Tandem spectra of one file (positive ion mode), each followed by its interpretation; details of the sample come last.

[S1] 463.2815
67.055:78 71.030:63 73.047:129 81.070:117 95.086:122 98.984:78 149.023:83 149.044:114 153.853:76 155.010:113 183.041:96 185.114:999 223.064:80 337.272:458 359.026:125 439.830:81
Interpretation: Best ion formula, uncertain: C23H44O7P+. Much of the strong signal is not assigned to this ion. Retention time: 872 s.

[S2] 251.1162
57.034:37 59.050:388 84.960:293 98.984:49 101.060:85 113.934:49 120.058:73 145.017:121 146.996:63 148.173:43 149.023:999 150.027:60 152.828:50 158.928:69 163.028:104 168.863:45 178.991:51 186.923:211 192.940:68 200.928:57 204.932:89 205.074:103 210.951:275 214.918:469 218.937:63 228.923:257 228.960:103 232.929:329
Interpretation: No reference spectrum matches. Formula: undetermined. Low-mass fragments fit 101.060 C5H9O2+, 59.050 C3H7O+. Retention time: 856 s.

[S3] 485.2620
52.055:37 63.970:46 67.055:78[C5H7+] 72.956:47 81.070:95[C6H9+] 83.086:88[C6H11+] 95.085:241[C7H11+] 97.101:56[C7H13+] 148.997:999[C2H7NaO4P+] 199.218:55 204.218:52 211.959:51 337.272:472 338.274:83 387.069:59 471.374:63
Interpretation: [M+Na]+ of C23H43O7P; a weak lead is CCCCCC=CCC=CCCCCCCCC(=O)OCC(O)COP(=O)(O)OCC or something close to it. Likely class: Glycerophospholipids. Retention time: 638 s.
Chance of each structure for C23H43O7P [M+Na]+: CCCCCC=CCC=CCCCCCCCC(=O)OCC(O)COP(=O)(O)OCC (0.20); CCCCCC=CCC=CCCCCCCCC(=O)OCC(O)COP(=O)(OC)OC (in silico) (0.08); something else (0.72)

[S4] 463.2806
67.055:150[C5H7+] 81.070:374[C6H9+] 83.086:94[C6H11+] 93.070:60[C7H9+] 94.024:57 95.086:347[C7H11+] 98.984:155[H4O4P+] 109.101:116[C8H13+] 114.144:64 119.086:80[C9H11+] 123.117:90[C9H15+] 123.980:58 127.016:87[C2H8O4P+] 133.100:72 155.010:99[C3H8O5P+] 161.133:79[C12H17+] 183.041:252[C5H12O5P+] 185.114:70 337.272:999[C21H37O3+ (loss of C2H7O4P)] 338.275:133 372.202:74
Interpretation: [M+H]+ of C23H43O7P; a weak lead is CCCCCC=CCC=CCCCCCCCC(=O)OCC(O)COP(=O)(O)OCC or something close to it. Likely class: Glycerophospholipids. Retention time: 746 s.
Chance of each structure for C23H43O7P [M+H]+: CCCCCC=CCC=CCCCCCCCC(=O)OCC(O)COP(=O)(O)OCC (0.31); CCCCCC=CCC=CCCCCCCCC(=O)OC(CO)COP(=O)(O)OCC (in silico) (0.03); something else (0.66)

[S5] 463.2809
55.055:59[C4H7+] 57.071:32 67.055:303[C5H7+] 69.070:183[C5H9+] 79.055:48[C6H7+] 81.070:518[C6H9+] 83.086:126[C6H11+] 91.055:43[C7H7+] 93.070:77[C7H9+] 95.086:426[C7H11+] 97.101:135[C7H13+] 98.984:296[H4O4P+] 107.086:49[C8H11+] 109.101:215[C8H13+] 119.086:41[C9H11+] 121.101:52[C9H13+] 123.117:65[C9H15+] 127.015:139[C2H8O4P+] 133.101:62[C10H13+] 135.116:41[C10H15+] 149.133:42[C11H17+] 155.010:189[C3H8O5P+] 161.132:55[C12H17+] 183.041:261[C5H12O5P+] 185.114:45 201.052:44[C5H14O6P+] 245.225:34 282.124:30 283.264:50[C18H35O2+ (loss of C5H9O5P)] 315.247:30 337.272:999[C21H37O3+ (loss of C2H7O4P)] 338.276:158
Interpretation: C23H44O7P+; most likely C23H43O7P as [M+H]+. No structure assigned. Likely class: Glycerophospholipids. Retention time: 671 s.
Chance of each structure for C23H43O7P [M+H]+: CCCCCC=CCC=CCCCCCCCC(=O)OCC(O)COP(=O)(O)OCC (0.51); CCCCCC=CCC=CCCCCCCCC(=O)OC(CO)COP(=O)(O)OCC (in silico) (0.03); something else (0.46)

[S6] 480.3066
67.055:127[C5H7+] 69.070:80[C5H9+] 79.055:32 81.070:211[C6H9+] 83.086:84[C6H11+] 93.070:61[C7H9+] 95.086:197[C7H11+] 98.984:65[H4O4P+] 109.101:91[C8H13+] 121.101:52[C9H13+] 127.015:30 133.101:69[C10H13+] 155.010:122[C3H8O5P+] 183.041:146[C5H12O5P+] 201.052:31 337.272:999[C21H37O3+ (loss of C2H10NO4P)] 338.275:200
Interpretation: [M+NH4]+ of C23H43O7P; a weak lead is CCCCCC=CCC=CCCCCCCCC(=O)OCC(O)COP(=O)(O)OCC or something close to it. Likely class: Glycerophospholipids. Retention time: 651 s.
Chance of each structure for C23H43O7P [M+NH4]+: CCCCCC=CCC=CCCCCCCCC(=O)OCC(O)COP(=O)(O)OCC (0.37); CCCCCC=CCC=CCCCCCCCC(=O)OC(CO)COP(=O)(O)OCC (in silico) (0.04); something else (0.59)

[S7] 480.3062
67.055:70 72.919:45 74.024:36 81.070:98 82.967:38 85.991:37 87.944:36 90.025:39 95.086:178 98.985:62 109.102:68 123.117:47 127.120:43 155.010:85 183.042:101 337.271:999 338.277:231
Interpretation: Composition C23H47NO7P+; not identified further. Retention time: 740 s.

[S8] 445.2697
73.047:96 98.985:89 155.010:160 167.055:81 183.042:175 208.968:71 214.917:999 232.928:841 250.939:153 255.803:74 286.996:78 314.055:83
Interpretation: Best ion formula, uncertain: C23H42O6P+. This ion alone may not settle the call. Much of the strong signal is not assigned to this ion. Retention time: 859 s.

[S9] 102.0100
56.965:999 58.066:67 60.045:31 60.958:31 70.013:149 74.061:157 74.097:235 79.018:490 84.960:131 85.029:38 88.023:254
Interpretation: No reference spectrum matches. Formula: undetermined. Low-mass fragments fit 79.018 C5H3O+. Retention time: 900 s.

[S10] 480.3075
67.055:107[C5H7+] 69.070:50[C5H9+] 81.070:151[C6H9+] 83.086:49[C6H11+] 95.086:148[C7H11+] 97.101:31 98.984:46[H4O4P+] 109.101:101[C8H13+] 121.101:41[C9H13+] 127.016:32 155.010:107[C3H8O5P+] 183.041:152[C5H12O5P+] 337.272:999[C21H37O3+ (loss of C2H10NO4P)] 338.276:151
Interpretation: [M+NH4]+ of C23H43O7P; a weak lead is CCCCCC=CCC=CCCCCCCCC(=O)OCC(O)COP(=O)(O)OCC or something close to it. Likely class: Glycerophospholipids. Retention time: 695 s.
Chance of each structure for C23H43O7P [M+NH4]+: CCCCCC=CCC=CCCCCCCCC(=O)OCC(O)COP(=O)(O)OCC (0.37); CCCCCC=CCC=CCCCCCCCC(=O)OC(CO)COP(=O)(O)OCC (in silico) (0.04); something else (0.59)

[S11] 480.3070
67.055:60[C5H7+] 69.070:63[C5H9+] 81.070:155[C6H9+] 83.086:60[C6H11+] 95.086:158[C7H11+] 97.101:43[C7H13+] 98.984:37 109.101:58[C8H13+] 114.091:41 130.985:35 155.010:98[C3H8O5P+] 183.041:89[C5H12O5P+] 337.272:999[C21H37O3+ (loss of C2H10NO4P)] 338.275:99 387.143:46
Interpretation: [M+NH4]+ of C23H43O7P; a weak lead is CCCCCC=CCC=CCCCCCCCC(=O)OCC(O)COP(=O)(O)OCC or something close to it. Likely class: Glycerophospholipids. Retention time: 718 s.
Chance of each structure for C23H43O7P [M+NH4]+: CCCCCC=CCC=CCCCCCCCC(=O)OCC(O)COP(=O)(O)OCC (0.36); CCCCCC=CCC=CCCCCCCCC(=O)OC(CO)COP(=O)(O)OCC (in silico) (0.04); something else (0.60)

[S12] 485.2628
62.000:53 67.055:74[C5H7+] 81.070:100[C6H9+] 93.071:58[C7H9+] 95.086:118[C7H11+] 109.101:86[C8H13+] 125.955:56 137.039:60 148.997:999[C2H7NaO4P+] 211.136:71 298.033:78 337.271:549[C19H38NaO3+ (loss of C4H5O4P)] 470.766:74
Interpretation: [M+Na]+ of C23H43O7P; a weak lead is CCCCCC=CCC=CCCCCCCCC(=O)OCC(O)COP(=O)(O)OCC or something close to it. Likely class: Glycerophospholipids. Retention time: 748 s.
Chance of each structure for C23H43O7P [M+Na]+: CCCCCC=CCC=CCCCCCCCC(=O)OCC(O)COP(=O)(O)OCC (0.20); CCCCCC=CCC=CCCCCCCCC(=O)OCC(O)COP(=O)(OC)OC (in silico) (0.08); something else (0.72)

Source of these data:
The study covers: Bacteria, Fungi
MS platform: Q Exactive Plus
Setting: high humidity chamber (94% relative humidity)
Material: building material coupon swab
Title: Microbial and metabolic succession on common building materials under high humidity conditions
